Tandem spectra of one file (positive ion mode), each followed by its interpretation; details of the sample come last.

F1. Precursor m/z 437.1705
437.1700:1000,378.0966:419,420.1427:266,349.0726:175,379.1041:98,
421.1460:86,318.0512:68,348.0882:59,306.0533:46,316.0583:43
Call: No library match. No formula scored well. Precursor loses NH3 to 420.1427, C3H9N to 378.0966. tR 241 s.

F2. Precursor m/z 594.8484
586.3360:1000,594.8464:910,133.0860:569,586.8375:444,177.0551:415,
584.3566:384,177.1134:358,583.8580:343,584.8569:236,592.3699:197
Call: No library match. No formula scored well. By mass alone: 133.0860 C6H13O3+. tR 243 s.

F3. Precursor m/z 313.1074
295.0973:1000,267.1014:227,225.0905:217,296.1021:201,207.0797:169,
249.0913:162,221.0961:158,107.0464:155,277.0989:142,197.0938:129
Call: C18H17O5+; most likely C18H16O5 as [M+H]+. No structure assigned. Estimated probability 0.77. tR 244 s.
Fragment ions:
  207.0797: C15H11O+
  221.0961: C16H13O+
  225.0905: C15H13O2+
  249.0913: C17H13O2+
  267.1014: C17H15O3+
  295.0973: C18H15O4+

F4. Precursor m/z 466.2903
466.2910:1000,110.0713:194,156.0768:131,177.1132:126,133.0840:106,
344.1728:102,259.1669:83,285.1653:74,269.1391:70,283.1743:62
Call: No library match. No formula scored well. tR 245 s.

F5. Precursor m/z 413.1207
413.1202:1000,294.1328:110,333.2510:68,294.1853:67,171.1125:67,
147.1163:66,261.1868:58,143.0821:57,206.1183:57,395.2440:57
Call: Composition C20H22NaO8+; not identified further. This ion alone may not settle the call. tR 251 s.

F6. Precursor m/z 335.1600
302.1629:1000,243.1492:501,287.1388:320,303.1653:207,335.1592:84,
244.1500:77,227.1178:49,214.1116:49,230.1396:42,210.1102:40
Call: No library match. Candidate ion formulas, none certain: C17H23N2O5+ (score 0.34, explains 68%). tR 253 s.

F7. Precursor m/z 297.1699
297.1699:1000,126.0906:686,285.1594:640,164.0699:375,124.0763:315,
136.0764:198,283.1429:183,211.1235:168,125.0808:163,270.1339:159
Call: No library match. No formula scored well. By mass alone: 136.0764 C8H10NO+, 124.0763 C7H10NO+. tR 259 s.

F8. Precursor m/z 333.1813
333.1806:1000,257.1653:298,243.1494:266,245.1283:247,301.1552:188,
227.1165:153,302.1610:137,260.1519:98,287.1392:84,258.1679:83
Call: C18H25N2O4+; most likely C18H24N2O4 as [M+H]+. No structure assigned. Estimated probability 0.89. tR 262 s.
Fragment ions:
  227.1165: C14H15N2O+
  243.1494: C15H19N2O+
  245.1283: C14H17N2O2+
  257.1653: C16H21N2O+
  260.1519: C15H20N2O2+•
  287.1392: C16H19N2O3+
  301.1552: C17H21N2O3+
  302.1610: C17H22N2O3+•
  333.1806: C18H25N2O4+ precursor

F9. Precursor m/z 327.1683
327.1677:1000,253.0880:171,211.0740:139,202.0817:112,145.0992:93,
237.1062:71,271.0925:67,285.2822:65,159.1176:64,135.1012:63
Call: Composition C17H24N2NaO3+; not identified further. A better scan would help confirm this. tR 265 s.

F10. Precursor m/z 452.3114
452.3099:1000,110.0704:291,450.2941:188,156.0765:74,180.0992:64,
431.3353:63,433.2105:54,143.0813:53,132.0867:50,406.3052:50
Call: C24H42N3O5+; most likely C24H41N3O5 as [M+H]+. No structure assigned. Likely class: Carboxylic acids and derivatives. A better scan would help confirm this. Estimated probability 0.87. tR 268 s.
Chance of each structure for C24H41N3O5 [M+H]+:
  O=C(O)CCCCCCCCCCCCCCCCC(=O)NC(Cc1cnc[nH]1)C(=O)O (in silico) (0.10)
  O=C(CCCCCCCC1OC1CCCCCCCCO)NC(Cc1cnc[nH]1)C(=O)O (in silico) (0.03)
  not listed (0.87)
Fragment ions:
  110.0704: C5H8N3+
  143.0813: C6H11N2O2+
  156.0765: C6H10N3O2+
  406.3052: C23H40N3O3+
  452.3099: C24H42N3O5+ precursor

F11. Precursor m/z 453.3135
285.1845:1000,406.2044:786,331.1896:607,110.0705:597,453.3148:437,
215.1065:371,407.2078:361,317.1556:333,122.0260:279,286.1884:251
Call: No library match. No formula scored well. By mass alone: 110.0705 C5H8N3+. tR 269 s.

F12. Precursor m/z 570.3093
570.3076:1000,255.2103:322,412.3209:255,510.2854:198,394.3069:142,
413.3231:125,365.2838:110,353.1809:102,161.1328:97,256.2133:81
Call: C29H48NO8S+; most likely C29H47NO8S as [M+H]+. No structure assigned. Likely class: Steroids and steroid derivatives. Estimated probability 0.90. tR 276 s.
Fragment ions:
  161.1328: C12H17+
  255.2103: C19H27+
  365.2838: C26H37O+
  394.3069: C24H42O4+•
  412.3209: C27H42NO2+
  510.2854: C27H44NO6S+
  570.3076: C29H48NO8S+ precursor

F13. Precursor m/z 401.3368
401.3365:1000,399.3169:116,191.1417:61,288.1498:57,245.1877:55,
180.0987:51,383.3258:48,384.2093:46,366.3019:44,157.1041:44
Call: Best ion formula, uncertain: C22H45N2O4+. The call may need more than this one scan. tR 276 s.

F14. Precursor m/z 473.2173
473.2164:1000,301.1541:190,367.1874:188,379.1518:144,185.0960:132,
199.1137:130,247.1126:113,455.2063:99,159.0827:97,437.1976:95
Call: Best ion formula, uncertain: C26H33O8+. tR 280 s.

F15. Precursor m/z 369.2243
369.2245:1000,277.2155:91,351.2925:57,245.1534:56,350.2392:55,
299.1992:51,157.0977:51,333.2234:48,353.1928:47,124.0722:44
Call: Composition C18H34NaO6+; not identified further. This ion alone may not settle the call. tR 280 s.

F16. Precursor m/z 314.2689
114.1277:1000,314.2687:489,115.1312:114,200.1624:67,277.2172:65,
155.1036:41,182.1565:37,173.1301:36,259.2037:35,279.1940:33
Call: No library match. Candidate ion formulas, none certain: C18H36NO3+ (score 0.58, explains 34%). The first would be C18H35NO3 as [M+H]+. By mass alone: 114.1277 C7H16N+. tR 287 s.

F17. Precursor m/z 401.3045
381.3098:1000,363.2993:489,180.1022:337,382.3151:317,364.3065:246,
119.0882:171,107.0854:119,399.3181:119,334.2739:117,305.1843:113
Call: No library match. No formula scored well. By mass alone: 107.0854 C8H11+. tR 289 s.

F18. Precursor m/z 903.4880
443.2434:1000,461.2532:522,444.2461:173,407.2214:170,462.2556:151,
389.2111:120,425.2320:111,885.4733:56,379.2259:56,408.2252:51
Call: Best ion formula, uncertain: C45H73O18+. What was isolated is the M+2 isotope of that ion. Estimated probability 0.61. tR 290 s.

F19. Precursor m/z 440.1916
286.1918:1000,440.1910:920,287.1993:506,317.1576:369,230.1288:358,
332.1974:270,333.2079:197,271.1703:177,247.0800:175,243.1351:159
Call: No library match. No formula scored well. tR 294 s.

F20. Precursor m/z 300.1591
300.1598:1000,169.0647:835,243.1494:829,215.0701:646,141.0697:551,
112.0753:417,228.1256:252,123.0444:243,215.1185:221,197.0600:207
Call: Tentatively O=C(C=CC=CC=Cc1ccc(O)c(O)c1)N1CCCCC1 (C18H21NO3, [M+H]+). Estimated probability 0.54. tR 294 s.
Chance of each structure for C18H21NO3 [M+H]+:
  O=C(C=CC=CC=Cc1ccc(O)c(O)c1)N1CCCCC1 (0.54)
  not listed (0.46)
Fragment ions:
  112.0753: C6H10NO+
  123.0444: C7H7O2+
  141.0697: C11H9+
  169.0647: C12H9O+
  197.0600: C13H9O2+
  215.0701: C13H11O3+
  300.1598: C18H22NO3+ precursor

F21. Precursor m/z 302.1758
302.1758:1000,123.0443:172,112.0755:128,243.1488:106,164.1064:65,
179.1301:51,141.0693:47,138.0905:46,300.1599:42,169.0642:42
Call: C18H24NO3+; most likely C18H23NO3 as [M+H]+. No structure assigned. Estimated probability 0.87. tR 295 s.
Chance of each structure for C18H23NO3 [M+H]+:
  O=C(C=CC=CCCc1ccc(O)c(O)c1)N1CCCCC1 (in silico) (0.17)
  not listed (0.83)
Fragment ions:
  112.0755: C6H10NO+
  123.0443: C7H7O2+
  138.0905: C8H12NO+
  141.0693: C11H9+
  164.1064: C10H14NO+
  169.0642: C12H9O+
  179.1301: C11H17NO+•
  302.1758: C18H24NO3+ precursor

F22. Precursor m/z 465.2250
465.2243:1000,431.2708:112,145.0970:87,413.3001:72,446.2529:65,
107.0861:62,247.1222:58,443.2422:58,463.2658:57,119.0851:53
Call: Composition C26H34NaO6+; not identified further. This ion alone may not settle the call. tR 311 s.

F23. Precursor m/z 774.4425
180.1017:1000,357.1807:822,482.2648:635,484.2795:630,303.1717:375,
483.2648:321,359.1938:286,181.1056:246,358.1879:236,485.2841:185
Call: Best ion formula, uncertain: C43H60N5O8+. Estimated probability 0.60. tR 313 s.
Fragment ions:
  180.1017: C10H14NO2+
  303.1717: C17H23N2O3+
  357.1807: C20H25N2O4+
  482.2648: C27H36N3O5+
  483.2648: C31H35N2O3+
  484.2795: C27H38N3O5+

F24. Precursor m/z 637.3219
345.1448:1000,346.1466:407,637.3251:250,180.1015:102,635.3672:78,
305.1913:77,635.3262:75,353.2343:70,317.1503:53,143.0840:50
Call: Best ion formula, uncertain: C34H45N4O8+. Estimated probability 0.64. tR 316 s.
Fragment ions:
  180.1015: C10H14NO2+
  305.1913: C22H25O+
  317.1503: C17H21N2O4+
  345.1448: C18H21N2O5+
  353.2343: C21H29N4O+
  637.3251: C34H45N4O8+ precursor

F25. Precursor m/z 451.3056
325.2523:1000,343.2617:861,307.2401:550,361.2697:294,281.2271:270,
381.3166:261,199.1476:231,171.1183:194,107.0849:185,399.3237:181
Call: Best ion formula, uncertain: C26H43O6+. Estimated probability 0.80. tR 317 s.
Fragment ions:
  107.0849: C8H11+
  199.1476: C15H19+
  307.2401: C23H31+
  325.2523: C23H33O+
  343.2617: C23H35O2+

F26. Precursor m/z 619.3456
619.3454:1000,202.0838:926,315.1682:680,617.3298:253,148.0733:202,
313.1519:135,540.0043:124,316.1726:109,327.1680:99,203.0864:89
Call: Tentatively Stercobilinogen, CCC1C(=O)NC(Cc2[nH]c(Cc3[nH]c(CC4NC(=O)C(C)C4CC)c(C)c3CCC(=O)O)c(CCC(=O)O)c2C)C1C (C33H48N4O6, [M+Na]+). Estimated probability 0.69. tR 322 s.
Chance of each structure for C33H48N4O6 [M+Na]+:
  Stercobilinogen, CCC1C(=O)NC(Cc2[nH]c(Cc3[nH]c(CC4NC(=O)C(C)C4CC)c(C)c3CCC(=O)O)c(CCC(=O)O)c2C)C1C (0.69)
  not listed (0.31)
Fragment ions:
  148.0733: C7H11NNaO+
  202.0838: C10H13NNaO2+
  315.1682: C16H24N2NaO3+
  619.3454: C33H48N4NaO6+ precursor

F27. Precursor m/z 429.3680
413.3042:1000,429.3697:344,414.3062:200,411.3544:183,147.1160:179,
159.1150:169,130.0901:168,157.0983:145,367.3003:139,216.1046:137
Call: Best ion formula, uncertain: C24H49N2O4+. A better scan would help confirm this. Some main peaks are unassigned, so the spectrum may be mixed. tR 324 s.

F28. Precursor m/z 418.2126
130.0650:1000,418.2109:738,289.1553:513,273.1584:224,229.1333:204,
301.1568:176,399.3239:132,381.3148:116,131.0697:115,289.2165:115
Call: C25H28N3O3+; most likely C25H27N3O3 as [M+H]+. No structure assigned. Estimated probability 0.83. tR 324 s.
Fragment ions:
  130.0650: C9H8N+
  229.1333: C14H17N2O+
  273.1584: C16H21N2O2+
  289.1553: C16H21N2O3+
  418.2109: C25H28N3O3+ precursor

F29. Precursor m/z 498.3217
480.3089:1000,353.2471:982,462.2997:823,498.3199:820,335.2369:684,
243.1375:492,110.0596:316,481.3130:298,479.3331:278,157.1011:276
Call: Best ion formula, uncertain: C30H44NO5+. Estimated probability 0.79. tR 327 s.
Fragment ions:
  110.0596: C6H8NO+
  157.1011: C12H13+
  243.1375: C16H19O2+
  335.2369: C24H31O+
  353.2471: C24H33O2+
  462.2997: C30H40NO3+
  480.3089: C30H42NO4+
  498.3199: C30H44NO5+ precursor

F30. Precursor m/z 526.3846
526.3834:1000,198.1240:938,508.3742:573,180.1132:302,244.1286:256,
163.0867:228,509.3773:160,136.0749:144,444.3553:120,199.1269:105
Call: Best ion formula, uncertain: C28H52N3O6+. Estimated probability 0.60. tR 333 s.
Fragment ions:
  136.0749: C8H10NO+
  163.0867: C9H11N2O+
  180.1132: C9H14N3O+
  198.1240: C9H16N3O2+
  244.1286: C10H18N3O4+
  508.3742: C28H50N3O5+
  526.3834: C28H52N3O6+ precursor

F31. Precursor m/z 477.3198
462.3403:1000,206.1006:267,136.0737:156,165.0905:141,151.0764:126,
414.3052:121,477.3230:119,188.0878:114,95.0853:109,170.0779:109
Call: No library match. No formula scored well. By mass alone: 95.0853 C7H11+. tR 334 s.

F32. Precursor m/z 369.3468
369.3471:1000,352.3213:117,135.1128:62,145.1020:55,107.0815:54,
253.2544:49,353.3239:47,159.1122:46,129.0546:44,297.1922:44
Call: Best ion formula, uncertain: C22H45N2O2+. Estimated probability 0.55. tR 336 s.
Fragment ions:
  107.0815: C3H11N2O2+
  135.1128: C5H15N2O2+
  145.1020: C11H13+
  159.1122: C7H15N2O2+
  352.3213: C22H42NO2+
  369.3471: C22H45N2O2+ precursor

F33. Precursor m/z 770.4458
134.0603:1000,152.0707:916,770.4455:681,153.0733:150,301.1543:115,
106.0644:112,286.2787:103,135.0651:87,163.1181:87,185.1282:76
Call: Best ion formula, uncertain: C43H64NO11+. Estimated probability 0.50. tR 339 s.
Chance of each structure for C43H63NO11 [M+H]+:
  CNc1ccccc1C(=O)OC1CC2(C)C(O)CC3(C)C4(C)CCC5C(C)(CO)C(OC6OCC(O)C(O)C6O)CCC5(C)C4CC4OC43C2CC1(C)C=O (0.45)
  not listed (0.55)
Fragment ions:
  106.0644: C7H8N+
  134.0603: C8H8NO+
  152.0707: C8H10NO2+
  770.4455: C43H64NO11+ precursor

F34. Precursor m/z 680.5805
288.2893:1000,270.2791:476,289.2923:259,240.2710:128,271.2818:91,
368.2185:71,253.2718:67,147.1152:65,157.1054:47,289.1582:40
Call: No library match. Candidate ion formulas, none certain: C41H78NO6+ (score 0.18, explains 53%). tR 355 s.

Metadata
Species: Homo sapiens
Mass spectrometer: maXis
Study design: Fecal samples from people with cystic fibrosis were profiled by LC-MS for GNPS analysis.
Material: feces
Clinical group: cystic fibrosis
Study: CF Fecal study
Tags: cystic fibrosis, fecal
